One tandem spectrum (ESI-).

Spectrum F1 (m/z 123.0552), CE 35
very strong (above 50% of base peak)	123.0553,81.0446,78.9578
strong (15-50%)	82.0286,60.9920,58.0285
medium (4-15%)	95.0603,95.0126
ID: Ion C6H7N2O-, likely [M-H]- of C6H8N2O; structure open. A better scan would help confirm this. It comes off at 12.5 min.
Fragment ions: 123.0553 = C6H7N2O- precursor; 95.0603 = C5H7N2- (CO lost); 82.0286 = C4H4NO- (C2H3N lost); 81.0446 = C4H5N2- (C2H2O lost); 58.0285 = C2H4NO- (C4H3N lost)

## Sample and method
Acquired on: Q Exactive
Material: standard mix of compounds in water
Run type: standard
Method: HILIC negative mode DDA
Run details: sample source: Standards; chromatography: HILIC; SeQuant ZIC- pHILIC (150 x 2.1mm,5um)
Data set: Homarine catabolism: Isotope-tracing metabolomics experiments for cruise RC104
